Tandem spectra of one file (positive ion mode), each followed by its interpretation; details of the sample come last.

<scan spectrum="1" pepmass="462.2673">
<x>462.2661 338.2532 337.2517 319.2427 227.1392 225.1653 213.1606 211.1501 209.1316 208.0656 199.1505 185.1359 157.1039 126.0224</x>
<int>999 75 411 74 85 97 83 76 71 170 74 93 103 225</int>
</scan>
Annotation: Unknown. tR 5.7 min.

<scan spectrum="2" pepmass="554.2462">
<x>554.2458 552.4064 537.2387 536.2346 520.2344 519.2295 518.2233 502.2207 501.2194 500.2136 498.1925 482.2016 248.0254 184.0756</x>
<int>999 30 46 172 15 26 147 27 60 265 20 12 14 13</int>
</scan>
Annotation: Unknown. tR 5.7 min.

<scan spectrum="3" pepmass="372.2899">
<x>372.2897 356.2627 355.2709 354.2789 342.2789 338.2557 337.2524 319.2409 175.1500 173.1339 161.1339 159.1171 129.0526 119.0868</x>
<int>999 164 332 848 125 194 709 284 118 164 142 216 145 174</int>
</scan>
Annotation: Ion formula probably C24H38NO2+. tR 5.7 min.

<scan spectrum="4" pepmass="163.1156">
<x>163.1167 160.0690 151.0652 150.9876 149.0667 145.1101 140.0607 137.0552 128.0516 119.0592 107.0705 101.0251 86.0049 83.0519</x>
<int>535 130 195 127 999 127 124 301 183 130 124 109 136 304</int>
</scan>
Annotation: Unknown. tR 5.7 min.

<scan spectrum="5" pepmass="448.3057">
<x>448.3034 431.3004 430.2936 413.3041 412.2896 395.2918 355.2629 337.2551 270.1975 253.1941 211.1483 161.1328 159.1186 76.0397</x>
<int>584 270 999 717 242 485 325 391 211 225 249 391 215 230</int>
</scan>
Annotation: Small ions: 161.1328 C12H17+, 76.0397 C2H6NO2+. tR 5.7 min.

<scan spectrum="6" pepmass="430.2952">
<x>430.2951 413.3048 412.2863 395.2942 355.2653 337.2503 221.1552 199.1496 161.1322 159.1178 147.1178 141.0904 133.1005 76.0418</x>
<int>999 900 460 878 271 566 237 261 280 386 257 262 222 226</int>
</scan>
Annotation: Ion formula probably C26H40NO4+. Possibly formed in the source. tR 5.7 min.

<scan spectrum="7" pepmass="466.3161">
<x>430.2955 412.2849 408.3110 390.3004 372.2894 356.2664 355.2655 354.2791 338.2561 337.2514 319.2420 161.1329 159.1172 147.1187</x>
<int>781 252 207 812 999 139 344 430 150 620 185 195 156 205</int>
<assignment>"C26H40NO4+ (2 H2O lost)" "C26H38NO3+ (3 H2O lost)" "C24H42NO4+ (C2H2O2 lost)" "" "" "" "C24H35O2+ (C2H9NO4 lost)" "" "" "" "C24H31+ (C2H13NO6 lost)" "C12H17+" "C12H15+" ""</assignment>
</scan>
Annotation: Ion formula probably C26H44NO6+. This ion alone may not settle the call. Confidence 0.88. tR 5.8 min.

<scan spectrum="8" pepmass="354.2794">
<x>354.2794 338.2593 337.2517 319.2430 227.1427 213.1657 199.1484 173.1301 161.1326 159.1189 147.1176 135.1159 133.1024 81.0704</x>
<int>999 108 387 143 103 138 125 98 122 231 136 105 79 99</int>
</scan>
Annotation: The ion is C24H36NO+. This ion alone may not settle the call. tR 5.8 min.

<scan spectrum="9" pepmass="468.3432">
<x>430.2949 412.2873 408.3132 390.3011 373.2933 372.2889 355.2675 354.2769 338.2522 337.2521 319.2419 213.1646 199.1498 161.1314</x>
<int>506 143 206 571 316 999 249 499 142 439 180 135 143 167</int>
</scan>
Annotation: Not annotated. tR 5.8 min.

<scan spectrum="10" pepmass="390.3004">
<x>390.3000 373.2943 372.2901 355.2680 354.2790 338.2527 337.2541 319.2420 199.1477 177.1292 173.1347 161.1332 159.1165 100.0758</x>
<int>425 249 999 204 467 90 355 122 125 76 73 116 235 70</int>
<assignment>"precursor" "" "C24H38NO2+ (H2O lost)" "" "" "" "C24H33O+ (2 H2O + NH3 lost)" "C24H31+ (H9NO3 lost)" "" "C12H17O+" "" "C12H17+" "" "C5H10NO+"</assignment>
</scan>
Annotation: C24H40NO3+; most likely C24H39NO3 as [M+H]+. No structure assigned. Confidence 0.86. tR 5.8 min.
Structure candidates for C24H39NO3 [M+H]+, most likely first: 0.13 CC(CCC(N)=O)C1CCC2C3C(=O)CC4CC(O)CCC4(C)C3CCC12C; 0.11 CC(CCC(N)=O)C1CCC2C3CC(=O)C4CC(O)CCC4(C)C3CCC12C (in silico); 0.76 none of these

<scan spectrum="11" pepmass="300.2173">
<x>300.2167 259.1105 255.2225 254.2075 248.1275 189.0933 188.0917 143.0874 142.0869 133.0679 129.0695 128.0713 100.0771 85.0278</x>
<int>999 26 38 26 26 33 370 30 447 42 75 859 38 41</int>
<assignment>"precursor" "" "" "" "" "" "" "" "C7H12NO2+ (C9H18O2 lost)" "" "" "C6H10NO2+ (C10H20O2 lost)" "C5H10NO+" ""</assignment>
</scan>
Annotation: Ion formula probably C16H30NO4+. This scan alone may not settle the call. Confidence 0.89. tR 5.8 min.

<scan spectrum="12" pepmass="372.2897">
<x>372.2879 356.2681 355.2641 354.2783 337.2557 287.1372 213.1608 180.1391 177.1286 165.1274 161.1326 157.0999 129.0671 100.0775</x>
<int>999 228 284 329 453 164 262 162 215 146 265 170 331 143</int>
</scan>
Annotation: Mass differences fit NH3 to 355.2641, H2O + NH3 to 337.2557. Small ions: 161.1326 C12H17+. tR 5.8 min.

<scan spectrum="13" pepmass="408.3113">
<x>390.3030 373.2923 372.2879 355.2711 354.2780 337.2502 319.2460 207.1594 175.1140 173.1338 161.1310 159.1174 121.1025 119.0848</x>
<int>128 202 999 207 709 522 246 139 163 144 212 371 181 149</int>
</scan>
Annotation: Ion formula probably C24H42NO4+. This ion alone may not settle the call. tR 5.8 min.

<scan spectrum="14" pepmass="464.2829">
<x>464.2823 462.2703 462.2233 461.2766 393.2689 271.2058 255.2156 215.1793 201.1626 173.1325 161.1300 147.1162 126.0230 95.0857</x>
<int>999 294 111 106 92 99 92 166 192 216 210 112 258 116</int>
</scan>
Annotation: Small ions: 173.1325 C13H17+, 95.0857 C7H11+. tR 5.8 min.

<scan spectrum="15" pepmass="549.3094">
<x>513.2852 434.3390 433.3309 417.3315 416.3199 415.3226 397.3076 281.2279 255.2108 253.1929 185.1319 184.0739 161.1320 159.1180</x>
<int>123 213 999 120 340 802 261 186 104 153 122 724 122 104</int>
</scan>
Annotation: Small ions: 159.1180 C12H15+. tR 5.8 min.

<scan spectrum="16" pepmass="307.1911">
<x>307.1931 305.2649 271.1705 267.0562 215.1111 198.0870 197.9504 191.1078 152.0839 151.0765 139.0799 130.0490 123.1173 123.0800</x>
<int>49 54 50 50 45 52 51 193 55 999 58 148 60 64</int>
<assignment>"precursor" "" "C18H23O2+ (2 H2O lost)" "" "" "" "" "C12H15O2+ (C6H12O2 lost)" "" "C9H11O2+ (C9H16O2 lost)" "" "" "C9H15+ (C9H12O4 lost)" ""</assignment>
</scan>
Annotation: Tentatively 5'-Carboxy-gamma-chromanol, Cc1c(O)cc2c(c1C)OC(C)(CCCC(C)C(=O)O)CC2 (C18H26O4, [M+H]+). Confidence 0.68. tR 5.9 min.
Structure candidates for C18H26O4 [M+H]+, most likely first: 0.68 5'-Carboxy-gamma-chromanol, Cc1c(O)cc2c(c1C)OC(C)(CCCC(C)C(=O)O)CC2; 0.32 none of these

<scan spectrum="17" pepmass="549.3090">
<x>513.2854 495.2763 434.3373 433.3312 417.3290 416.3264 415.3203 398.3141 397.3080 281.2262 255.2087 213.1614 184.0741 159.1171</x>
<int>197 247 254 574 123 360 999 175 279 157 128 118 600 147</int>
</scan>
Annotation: Small ions: 159.1171 C12H15+. tR 5.9 min.

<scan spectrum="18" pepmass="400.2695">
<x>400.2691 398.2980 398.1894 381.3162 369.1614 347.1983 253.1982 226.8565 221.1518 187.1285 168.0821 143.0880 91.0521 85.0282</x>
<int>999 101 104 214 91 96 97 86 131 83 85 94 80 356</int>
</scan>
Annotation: Ion formula probably C21H38NO6+. tR 5.9 min.

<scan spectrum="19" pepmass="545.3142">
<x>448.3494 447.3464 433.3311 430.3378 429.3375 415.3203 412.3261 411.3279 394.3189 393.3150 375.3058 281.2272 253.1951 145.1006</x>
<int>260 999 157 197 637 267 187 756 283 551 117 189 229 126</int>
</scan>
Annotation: The ion is C28H49O8S+. tR 5.9 min.

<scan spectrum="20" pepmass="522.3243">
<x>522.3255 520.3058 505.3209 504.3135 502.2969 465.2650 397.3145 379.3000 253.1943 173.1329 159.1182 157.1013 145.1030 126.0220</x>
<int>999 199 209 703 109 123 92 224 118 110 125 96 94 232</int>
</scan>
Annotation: Ion formula probably C29H48NO5S+. This scan alone may not settle the call. tR 6.0 min.

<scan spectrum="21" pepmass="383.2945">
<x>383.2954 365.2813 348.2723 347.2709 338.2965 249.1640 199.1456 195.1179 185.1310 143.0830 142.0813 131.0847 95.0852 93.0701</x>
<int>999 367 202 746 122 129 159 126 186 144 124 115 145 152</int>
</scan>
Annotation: Ion formula probably C26H39O2+. tR 6.0 min.

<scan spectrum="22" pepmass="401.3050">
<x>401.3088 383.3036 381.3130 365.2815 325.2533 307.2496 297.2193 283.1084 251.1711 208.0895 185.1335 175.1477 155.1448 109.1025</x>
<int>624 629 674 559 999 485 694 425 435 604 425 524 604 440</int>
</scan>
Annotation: The ion is C26H41O3+. tR 6.0 min.

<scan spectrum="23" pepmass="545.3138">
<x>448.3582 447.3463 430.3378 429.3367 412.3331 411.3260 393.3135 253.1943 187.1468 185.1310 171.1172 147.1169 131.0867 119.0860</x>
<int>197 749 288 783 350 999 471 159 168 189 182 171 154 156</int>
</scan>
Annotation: The ion is C28H49O8S+. tR 6.0 min.

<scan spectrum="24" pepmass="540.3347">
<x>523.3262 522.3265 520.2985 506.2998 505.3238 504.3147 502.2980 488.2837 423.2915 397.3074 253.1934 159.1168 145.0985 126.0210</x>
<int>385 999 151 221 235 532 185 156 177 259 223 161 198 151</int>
<assignment>"" "C29H48NO5S+ (H2O lost)" "" "" "C29H47NO4S+•" "C29H46NO4S+ (2 H2O lost)" "" "C28H42NO4S+ (CH8O2 lost)" "C28H39O3+ (CH11NO3S lost)" "" "" "C12H15+" "" ""</assignment>
</scan>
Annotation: Ion formula probably C29H50NO6S+. Confidence 0.81. tR 6.0 min.

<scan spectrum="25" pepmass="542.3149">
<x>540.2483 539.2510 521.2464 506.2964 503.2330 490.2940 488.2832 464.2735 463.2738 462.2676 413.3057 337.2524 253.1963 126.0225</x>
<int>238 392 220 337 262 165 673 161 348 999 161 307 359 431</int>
<assignment>"" "" "" "C28H44NO5S+ (2 H2O lost)" "" "" "" "" "" "" "C27H41O3+ (CH7NO4S lost)" "" "C19H25+" "C2H8NO3S+"</assignment>
</scan>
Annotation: C28H48NO7S+; most likely C28H47NO7S as [M+H]+. No structure assigned. This scan alone may not settle the call. Confidence 0.74. tR 6.1 min.
Structure candidates for C28H47NO7S [M+H]+, most likely first: 0.12 CC(C=CC(C)C1CCC2C3C(O)CC4CC(O)CCC4(C)C3CC(O)C12C)C(=O)NCCS(=O)(=O)O (in silico); 0.88 none of these

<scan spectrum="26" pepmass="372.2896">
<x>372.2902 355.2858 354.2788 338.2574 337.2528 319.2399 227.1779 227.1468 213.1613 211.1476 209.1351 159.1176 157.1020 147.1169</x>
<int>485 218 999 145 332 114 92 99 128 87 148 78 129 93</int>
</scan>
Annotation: The ion is C24H38NO2+. This scan alone may not settle the call. tR 6.2 min.

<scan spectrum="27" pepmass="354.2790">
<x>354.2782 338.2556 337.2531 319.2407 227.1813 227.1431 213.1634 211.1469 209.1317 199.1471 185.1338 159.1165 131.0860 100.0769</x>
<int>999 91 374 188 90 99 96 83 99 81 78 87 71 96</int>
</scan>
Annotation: Mass differences fit NH3 to 337.2531. Small ions: 131.0860 C10H11+, 100.0769 C5H10NO+. tR 6.2 min.

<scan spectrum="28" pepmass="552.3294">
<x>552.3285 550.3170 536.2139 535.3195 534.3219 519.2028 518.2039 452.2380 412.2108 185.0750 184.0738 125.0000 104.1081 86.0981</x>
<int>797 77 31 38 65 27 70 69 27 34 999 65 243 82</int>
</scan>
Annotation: Small ions: 104.1081 C5H14NO+. Commonly read as 104.1081 (choline), though other structures fit. Candidate ion formulas, none certain: C31H47NNaO6+ (58% of fragment height). tR 6.2 min.

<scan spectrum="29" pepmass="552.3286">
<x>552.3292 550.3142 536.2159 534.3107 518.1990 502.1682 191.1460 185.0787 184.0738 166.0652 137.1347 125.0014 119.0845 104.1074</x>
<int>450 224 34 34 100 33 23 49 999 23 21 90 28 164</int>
<assignment>"precursor" "" "" "" "" "" "" "" "C5H15NO4P+" "" "" "C2H6O4P+" "" "C5H14NO+"</assignment>
</scan>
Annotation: Tentatively the lipid LPC 18:2;O2 (C26H50NO9P, [M+H]+). This scan alone may not settle the call. Confidence 0.70. tR 6.2 min.

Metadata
Sample origin: Mus musculus
Instrument: maXis 4G
Preparation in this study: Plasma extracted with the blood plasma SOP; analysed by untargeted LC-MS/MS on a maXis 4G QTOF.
Group: germ-free mouse
Data set: Nobel twin study blood plasma
